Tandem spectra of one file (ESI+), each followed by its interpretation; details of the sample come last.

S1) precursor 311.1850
153.056	52
181.050	82	C9H9O4+
191.108	45
199.061	48
209.117	999	C12H17O3+
237.112	550	C13H17O4+ loss of C4H10O
255.124	35
265.181	87
293.172	54
ID: Best ion formula, uncertain: C17H27O5+. This spectrum alone may not be enough to confirm it. Estimated probability 0.82. RT = 1090 s

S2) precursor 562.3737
86.096	48	C5H12N+
104.107	999	C5H14NO+
132.102	303	C6H14NO2+
178.107	72	C7H16NO4+
562.372	102	C32H52NO7+ precursor
ID: Best ion formula, uncertain: C32H52NO7+. Estimated probability 0.85. RT = 1026 s

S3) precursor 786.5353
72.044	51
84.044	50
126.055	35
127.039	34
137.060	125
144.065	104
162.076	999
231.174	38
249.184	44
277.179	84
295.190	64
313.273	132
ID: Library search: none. No confident formula. Small ions: 162.076 C6H12NO4+, 144.065 C6H10NO3+, 137.060 C8H9O2+, 72.044 C3H6NO+. RT = 1105 s

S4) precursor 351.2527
81.070	144	C6H9+
93.069	141	C7H9+
95.085	187	C7H11+
107.085	139	C8H11+
119.085	247	C9H11+
121.101	350	C9H13+
133.101	262	C10H13+
135.117	306	C10H15+
147.117	428	C11H15+
149.132	330	C11H17+
159.116	207	C12H15+
161.132	751	C12H17+
163.148	262	C12H19+
171.117	149	C13H15+
173.132	174	C13H17+
175.148	384	C13H19+
185.133	176	C14H17+
199.148	156
241.195	494	C18H25+
259.205	999	C18H27O+ loss of C3H8O3
277.216	252	C18H29O2+ loss of C3H6O2
351.253	158	C21H35O4+ precursor
ID: Likely the lipid MG 18:4 (C21H34O4, [M+H]+). Estimated probability 0.73. RT = 1028 s

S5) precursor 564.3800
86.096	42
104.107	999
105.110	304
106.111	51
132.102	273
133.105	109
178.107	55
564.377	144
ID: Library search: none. No confident formula. Small ions: 132.102 C6H14NO2+, 104.107 C5H14NO+. RT = 1019 s

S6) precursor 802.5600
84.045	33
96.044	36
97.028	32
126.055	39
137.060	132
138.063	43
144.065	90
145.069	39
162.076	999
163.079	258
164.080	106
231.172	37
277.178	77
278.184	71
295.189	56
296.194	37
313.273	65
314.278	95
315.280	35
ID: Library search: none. No confident formula. Small ions: 162.076 C6H12NO4+, 144.065 C6H10NO3+, 137.060 C8H9O2+. RT = 1140 s

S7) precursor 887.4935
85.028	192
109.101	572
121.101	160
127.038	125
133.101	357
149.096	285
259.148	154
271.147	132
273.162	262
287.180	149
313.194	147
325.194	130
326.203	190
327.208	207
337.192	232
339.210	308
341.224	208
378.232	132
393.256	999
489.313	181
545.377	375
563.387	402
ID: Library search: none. No confident formula. Mass differences fit C12H20O10 to 563.387. Small ions: 149.096 C10H13O+, 133.101 C10H13+, 127.038 C6H7O3+, 121.101 C9H13+, 109.101 C8H13+, 85.028 C4H5O2+. RT = 1056 s

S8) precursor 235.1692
57.070	22	C4H9+
70.969	8
85.121	9
86.957	8
121.101	10	C9H13+
127.062	8
149.023	19
151.076	16	C9H11O2+ loss of C6H12
161.132	9	C12H17+ loss of C3H6O2
175.075	8
175.112	15	C12H15O+ loss of C3H8O
175.148	12	C13H19+ loss of C2H4O2
179.106	174	C11H15O2+ loss of C4H8
181.168	10
189.091	9
189.127	10	C13H17O+ loss of C2H6O
207.101	10
217.123	21
226.077	10
235.169	999	C15H23O2+ precursor
ID: Likely formula C15H22O2 ([M+H]+, ion C15H23O2+). Estimated probability 0.89. RT = 1129 s

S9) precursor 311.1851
153.055	56	C8H9O3+
181.050	64	C9H9O4+
191.106	34
199.060	53	C9H11O5+
209.117	999	C12H17O3+
235.094	33
237.111	536	C13H17O4+ loss of C4H10O
255.124	57
265.179	129	C16H25O3+ loss of CH2O2
ID: Likely formula C17H26O5 ([M+H]+, ion C17H27O5+). Estimated probability 0.81. RT = 1038 s

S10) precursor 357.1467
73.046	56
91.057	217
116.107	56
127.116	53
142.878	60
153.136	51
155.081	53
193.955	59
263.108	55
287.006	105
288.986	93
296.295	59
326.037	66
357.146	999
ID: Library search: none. No confident formula. Small ions: 155.081 C7H11N2O2+, 116.107 C6H14NO+. RT = 1050 s

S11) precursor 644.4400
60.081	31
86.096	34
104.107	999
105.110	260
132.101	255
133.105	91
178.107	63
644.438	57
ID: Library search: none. Tentative formulas, best first: C31H68NO8P2+ 0.08. Small ions: 132.101 C6H14NO2+, 104.107 C5H14NO+. RT = 1110 s

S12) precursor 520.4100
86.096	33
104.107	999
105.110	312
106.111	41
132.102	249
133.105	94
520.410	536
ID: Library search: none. No confident formula. Small ions: 132.102 C6H14NO2+, 104.107 C5H14NO+. RT = 1118 s

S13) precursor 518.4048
86.096	34
104.107	999	C5H14NO+
105.110	81
132.102	249	C6H14NO2+
518.405	234	C28H56NO7+ precursor
ID: Tentatively LDGCC 18:0, CCCCCCCCCCCCCCCCCC(=O)OCC(O)COC(OCC[N+](C)(C)C)C(=O)[O-] or a related isomer (C28H55NO7, [M+H]+). Estimated probability 0.63. RT = 1117 s.
Structure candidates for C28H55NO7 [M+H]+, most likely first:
  LDGCC 18:0, CCCCCCCCCCCCCCCCCC(=O)OCC(O)COC(OCC[N+](C)(C)C)C(=O)[O-], p=0.63
  other, p=0.37

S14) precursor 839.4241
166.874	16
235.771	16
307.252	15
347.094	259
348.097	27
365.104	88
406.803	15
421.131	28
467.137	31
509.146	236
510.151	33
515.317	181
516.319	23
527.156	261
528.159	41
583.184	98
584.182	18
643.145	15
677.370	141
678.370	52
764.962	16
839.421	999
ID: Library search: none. No confident formula. Mass differences fit C6H10O5 to 677.370, C12H20O10 to 515.317. RT = 1033 s

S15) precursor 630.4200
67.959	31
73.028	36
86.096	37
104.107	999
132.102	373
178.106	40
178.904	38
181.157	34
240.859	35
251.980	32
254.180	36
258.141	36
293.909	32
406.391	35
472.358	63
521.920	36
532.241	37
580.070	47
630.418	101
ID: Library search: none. No confident formula. Small ions: 132.102 C6H14NO2+, 104.107 C5H14NO+. RT = 1078 s

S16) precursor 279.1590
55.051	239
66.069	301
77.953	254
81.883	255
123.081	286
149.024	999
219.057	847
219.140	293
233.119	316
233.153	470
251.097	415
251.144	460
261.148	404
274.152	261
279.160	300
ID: The ion is C16H23O4+. RT = 1076 s

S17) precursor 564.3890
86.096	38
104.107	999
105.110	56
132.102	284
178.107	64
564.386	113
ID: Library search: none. Tentative formulas, best first: C32H54NO7+ 0.90. Assuming C32H54NO7+: main product ions: 178.107 C7H16NO4+, 132.102 C6H14NO2+, 104.107 C5H14NO+. RT = 1040 s

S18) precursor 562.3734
86.096	36
104.107	999	C5H14NO+
132.102	272	C6H14NO2+
562.373	120	C32H52NO7+ precursor
ID: Best ion formula, uncertain: C32H52NO7+. Class: Glycerolipids. Estimated probability 0.85. RT = 1050 s

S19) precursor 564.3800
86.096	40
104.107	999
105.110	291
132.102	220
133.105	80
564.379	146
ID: Tentatively LDGCC 22:6, CCC=CCC=CCC=CCC=CCC=CCC=CCCC(=O)OCC(O)COC(OCC[N+](C)(C)C)C(=O)[O-] or a related isomer (C32H51NO7, [M+H]+). What was isolated is the M+2 isotope of that ion. Estimated probability 0.51. RT = 1042 s

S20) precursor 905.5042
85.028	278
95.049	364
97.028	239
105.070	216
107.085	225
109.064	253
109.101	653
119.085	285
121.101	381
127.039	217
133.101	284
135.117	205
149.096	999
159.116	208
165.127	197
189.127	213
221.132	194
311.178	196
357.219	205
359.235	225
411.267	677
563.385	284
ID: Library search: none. No confident formula. Small ions: 165.127 C11H17O+, 159.116 C12H15+, 149.096 C10H13O+, 135.117 C10H15+, 133.101 C10H13+, 127.039 C6H7O3+, 121.101 C9H13+, 119.085 C9H11+, 109.101 C8H13+, 109.064 C7H9O+, 107.085 C8H11+, 105.070 C8H9+, 97.028 C5H5O2+, 95.049 C6H7O+, 85.028 C4H5O2+. RT = 1058 s

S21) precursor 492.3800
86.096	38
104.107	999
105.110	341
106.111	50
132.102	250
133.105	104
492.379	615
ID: Likely LDGCC 16:0, CCCCCCCCCCCCCCCC(=O)OCC(O)COC(OCC[N+](C)(C)C)C(=O)[O-] or a close isomer (C26H51NO7, [M+H]+). What was isolated is the M+2 isotope of that ion. Estimated probability 0.72. RT = 1066 s

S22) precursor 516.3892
86.096	35
104.107	999	C5H14NO+
132.102	274	C6H14NO2+
516.388	316	C28H54NO7+ precursor
ID: Best ion formula, uncertain: C28H54NO7+. Estimated probability 0.85. RT = 1080 s

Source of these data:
MS platform: LTQ Orbitrap Elite
Sample: run type: blank
Data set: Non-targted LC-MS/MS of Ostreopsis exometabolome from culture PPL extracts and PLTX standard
Keywords: Ostreopsis, DOM, exometabolome
MassIVE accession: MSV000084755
